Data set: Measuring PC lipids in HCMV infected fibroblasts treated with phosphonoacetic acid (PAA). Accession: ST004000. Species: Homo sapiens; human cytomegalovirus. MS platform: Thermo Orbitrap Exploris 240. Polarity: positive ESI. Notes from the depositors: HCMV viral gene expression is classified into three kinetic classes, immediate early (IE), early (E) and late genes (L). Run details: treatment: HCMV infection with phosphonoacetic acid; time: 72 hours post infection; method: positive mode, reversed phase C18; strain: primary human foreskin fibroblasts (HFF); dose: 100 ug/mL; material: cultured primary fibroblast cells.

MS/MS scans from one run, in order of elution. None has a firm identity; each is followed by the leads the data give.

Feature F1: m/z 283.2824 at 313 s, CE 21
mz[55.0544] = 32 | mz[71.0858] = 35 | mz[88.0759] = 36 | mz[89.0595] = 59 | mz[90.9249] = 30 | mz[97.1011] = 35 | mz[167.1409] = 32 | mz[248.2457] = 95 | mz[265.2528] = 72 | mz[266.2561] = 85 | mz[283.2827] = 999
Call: Ion formula C18H36NO+; adduct and structure open. What was isolated is the M+1 isotope of that ion. The spectrum may be mixed.

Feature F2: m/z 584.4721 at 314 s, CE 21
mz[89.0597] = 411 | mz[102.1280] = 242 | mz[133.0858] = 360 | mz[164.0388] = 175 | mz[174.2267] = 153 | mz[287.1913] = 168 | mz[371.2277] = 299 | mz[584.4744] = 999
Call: Ion formula C30H66NO9+; adduct and structure open. Likely class: Organooxygen compounds. A better scan would help confirm this.
Fragment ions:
  m/z 89.0597 C4H9O2+
  m/z 133.0858 C6H13O3+
  m/z 371.2277 C16H35O9+
  m/z 584.4744 precursor

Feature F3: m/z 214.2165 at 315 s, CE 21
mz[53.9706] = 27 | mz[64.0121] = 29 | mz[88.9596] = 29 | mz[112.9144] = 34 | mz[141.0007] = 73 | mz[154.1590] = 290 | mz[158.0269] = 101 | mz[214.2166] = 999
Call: Best ion formula, uncertain: C13H28NO+. The call may need more than this one scan.
Fragment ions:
  m/z 154.1590 C10H20N+
  m/z 214.2166 precursor

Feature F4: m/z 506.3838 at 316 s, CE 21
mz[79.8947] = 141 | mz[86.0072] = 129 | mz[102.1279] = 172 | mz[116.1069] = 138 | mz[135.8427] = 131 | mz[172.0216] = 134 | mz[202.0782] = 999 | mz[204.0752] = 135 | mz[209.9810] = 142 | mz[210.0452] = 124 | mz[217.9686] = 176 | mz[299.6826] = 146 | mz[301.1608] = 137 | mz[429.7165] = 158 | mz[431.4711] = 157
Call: Best ion formula, uncertain: C30H52NO5+.

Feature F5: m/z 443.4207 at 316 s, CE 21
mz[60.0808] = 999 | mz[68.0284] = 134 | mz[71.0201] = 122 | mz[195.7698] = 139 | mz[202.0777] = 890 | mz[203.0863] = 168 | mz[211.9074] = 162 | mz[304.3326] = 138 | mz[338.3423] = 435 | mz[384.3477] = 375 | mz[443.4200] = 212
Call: Ion formula C26H55N2O3+; adduct and structure open. A better scan would help confirm this.
Fragment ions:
  m/z 60.0808 C3H10N+
  m/z 338.3423 C22H44NO+
  m/z 384.3477 C23H46NO3+
  m/z 443.4200 precursor

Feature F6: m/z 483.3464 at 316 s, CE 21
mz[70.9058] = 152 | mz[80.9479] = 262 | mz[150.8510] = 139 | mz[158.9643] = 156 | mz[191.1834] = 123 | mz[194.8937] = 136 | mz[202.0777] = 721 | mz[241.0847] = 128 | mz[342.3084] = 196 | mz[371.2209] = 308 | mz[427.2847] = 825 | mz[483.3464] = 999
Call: Best ion formula, uncertain: C31H47O4+. A better scan would help confirm this.
Fragment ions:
  m/z 202.0777 C16H10+•
  m/z 371.2209 C23H31O4+
  m/z 427.2847 C27H39O4+
  m/z 483.3464 precursor

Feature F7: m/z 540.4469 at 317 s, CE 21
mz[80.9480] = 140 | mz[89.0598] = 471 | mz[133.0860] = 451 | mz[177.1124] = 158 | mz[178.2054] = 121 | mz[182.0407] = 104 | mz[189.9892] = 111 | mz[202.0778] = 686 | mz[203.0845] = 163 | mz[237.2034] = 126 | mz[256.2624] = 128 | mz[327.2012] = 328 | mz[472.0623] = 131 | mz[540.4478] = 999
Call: Likely formula C28H58O8 ([M+NH4]+, ion C28H62NO8+).

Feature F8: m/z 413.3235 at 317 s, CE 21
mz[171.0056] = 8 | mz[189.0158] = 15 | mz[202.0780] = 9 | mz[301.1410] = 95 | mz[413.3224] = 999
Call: Best ion formula, uncertain: C22H46NaO5+. This ion alone may not settle the call. The spectrum may be mixed.

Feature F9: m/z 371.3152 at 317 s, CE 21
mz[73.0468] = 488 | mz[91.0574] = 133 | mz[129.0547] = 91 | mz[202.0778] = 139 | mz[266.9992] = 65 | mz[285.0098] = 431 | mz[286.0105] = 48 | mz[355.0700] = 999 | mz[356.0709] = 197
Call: Likely siloxane background ion. The spectrum may be mixed.

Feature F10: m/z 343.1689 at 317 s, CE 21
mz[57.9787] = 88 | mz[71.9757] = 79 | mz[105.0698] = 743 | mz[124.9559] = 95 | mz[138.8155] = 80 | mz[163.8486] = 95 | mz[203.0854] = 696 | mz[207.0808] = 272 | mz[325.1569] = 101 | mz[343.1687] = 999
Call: Unknown.

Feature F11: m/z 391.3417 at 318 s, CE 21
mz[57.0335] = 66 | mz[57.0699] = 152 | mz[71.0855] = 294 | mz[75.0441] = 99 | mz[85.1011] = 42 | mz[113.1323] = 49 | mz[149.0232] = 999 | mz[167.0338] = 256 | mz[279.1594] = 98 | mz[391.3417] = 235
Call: Best ion formula, uncertain: C22H47O5+. The spectrum may be mixed.

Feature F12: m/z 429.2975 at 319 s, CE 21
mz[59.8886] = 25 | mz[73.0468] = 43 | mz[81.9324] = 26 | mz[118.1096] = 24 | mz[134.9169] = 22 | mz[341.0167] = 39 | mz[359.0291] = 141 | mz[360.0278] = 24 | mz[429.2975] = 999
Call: Likely siloxane background ion. The spectrum may be mixed.

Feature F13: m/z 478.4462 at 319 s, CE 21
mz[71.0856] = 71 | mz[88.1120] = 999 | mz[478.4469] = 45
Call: Unassigned. The spectrum may be mixed.

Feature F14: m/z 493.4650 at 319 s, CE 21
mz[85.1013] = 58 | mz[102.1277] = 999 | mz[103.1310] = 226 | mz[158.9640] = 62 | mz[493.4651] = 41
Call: Not annotated. The spectrum may be mixed.

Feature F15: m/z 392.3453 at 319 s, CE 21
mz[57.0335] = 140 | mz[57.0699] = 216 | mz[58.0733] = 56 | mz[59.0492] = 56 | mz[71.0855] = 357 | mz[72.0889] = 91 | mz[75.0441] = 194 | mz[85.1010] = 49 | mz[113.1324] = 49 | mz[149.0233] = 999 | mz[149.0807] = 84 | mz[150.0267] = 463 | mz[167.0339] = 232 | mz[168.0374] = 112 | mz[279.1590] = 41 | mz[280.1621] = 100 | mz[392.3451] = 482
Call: Best ion formula, uncertain: C22H47O5+. What was isolated is the M+1 isotope of that ion. The spectrum may be mixed.

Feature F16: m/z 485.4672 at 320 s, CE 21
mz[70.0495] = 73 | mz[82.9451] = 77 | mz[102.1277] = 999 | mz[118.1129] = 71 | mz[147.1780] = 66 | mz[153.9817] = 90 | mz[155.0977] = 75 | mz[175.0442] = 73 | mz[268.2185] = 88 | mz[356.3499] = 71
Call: Best ion formula, uncertain: C29H61N2O3+. A better scan would help confirm this.
Fragment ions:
  m/z 102.1277 C6H16N+

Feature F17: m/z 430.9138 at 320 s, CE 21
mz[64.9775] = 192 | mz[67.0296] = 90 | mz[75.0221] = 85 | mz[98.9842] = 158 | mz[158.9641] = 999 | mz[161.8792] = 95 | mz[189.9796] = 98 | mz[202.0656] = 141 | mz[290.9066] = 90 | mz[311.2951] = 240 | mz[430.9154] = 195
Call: Likely inorganic or metal-containing ion. The spectrum may be mixed.

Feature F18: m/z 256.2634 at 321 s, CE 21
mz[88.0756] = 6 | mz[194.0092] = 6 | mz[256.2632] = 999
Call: Ion formula C16H34NO+; adduct and structure open. May be an in-source fragment.

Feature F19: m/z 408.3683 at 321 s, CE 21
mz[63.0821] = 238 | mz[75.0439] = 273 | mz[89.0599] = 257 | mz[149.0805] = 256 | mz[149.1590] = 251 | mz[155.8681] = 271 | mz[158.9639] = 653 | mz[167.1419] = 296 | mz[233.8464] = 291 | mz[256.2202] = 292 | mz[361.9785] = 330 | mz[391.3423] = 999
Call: Best ion formula, uncertain: C22H50NO5+. A better scan would help confirm this. Some main peaks are unassigned, so the spectrum may be mixed.

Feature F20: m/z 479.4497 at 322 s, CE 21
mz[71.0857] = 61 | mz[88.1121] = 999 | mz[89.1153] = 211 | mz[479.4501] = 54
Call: No confident match or formula. The spectrum may be mixed.

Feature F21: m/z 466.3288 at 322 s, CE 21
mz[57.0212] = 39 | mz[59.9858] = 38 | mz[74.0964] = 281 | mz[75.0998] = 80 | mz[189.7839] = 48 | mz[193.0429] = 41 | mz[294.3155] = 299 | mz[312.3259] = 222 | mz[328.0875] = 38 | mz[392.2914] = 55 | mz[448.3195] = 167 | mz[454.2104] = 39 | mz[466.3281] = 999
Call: Likely formula C23H48NO6P ([M+H]+, ion C23H49NO6P+). Likely class: Glycerophospholipids.
Fragment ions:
  m/z 74.0964 C4H12N+
  m/z 294.3155 C20H40N+
  m/z 312.3259 C20H42NO+
  m/z 392.2914 C20H43NO4P+
  m/z 448.3195 C23H47NO5P+
  m/z 466.3281 precursor

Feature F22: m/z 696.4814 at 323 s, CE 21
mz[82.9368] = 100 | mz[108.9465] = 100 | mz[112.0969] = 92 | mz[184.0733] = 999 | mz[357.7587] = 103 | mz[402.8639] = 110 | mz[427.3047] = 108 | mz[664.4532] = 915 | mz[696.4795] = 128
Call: Candidate ion formulas, none certain: C35H71NO10P+ (score 0.66, explains 59%). Assuming C35H71NO10P+: fragment formulas: 664.4532 C34H67NO9P+, 427.3047 C24H43O6+, 184.0733 C5H15NO4P+.

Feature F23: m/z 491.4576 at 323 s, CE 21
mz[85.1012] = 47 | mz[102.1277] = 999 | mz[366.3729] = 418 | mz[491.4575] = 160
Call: Unknown.

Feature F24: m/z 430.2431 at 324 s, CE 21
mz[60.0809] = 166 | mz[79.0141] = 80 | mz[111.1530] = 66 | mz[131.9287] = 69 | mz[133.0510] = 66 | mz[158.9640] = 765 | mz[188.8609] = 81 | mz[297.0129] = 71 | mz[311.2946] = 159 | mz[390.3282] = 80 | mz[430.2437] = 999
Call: No confident match or formula. The spectrum may be mixed.

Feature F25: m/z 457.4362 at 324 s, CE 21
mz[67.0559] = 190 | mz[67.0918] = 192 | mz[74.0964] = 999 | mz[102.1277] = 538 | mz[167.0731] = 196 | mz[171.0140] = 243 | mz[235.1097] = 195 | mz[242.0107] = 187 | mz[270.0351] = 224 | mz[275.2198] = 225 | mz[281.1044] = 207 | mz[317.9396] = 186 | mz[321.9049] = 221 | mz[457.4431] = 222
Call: Candidate ion formulas, none certain: C27H57N2O3+ (score 0.08, explains 32%).
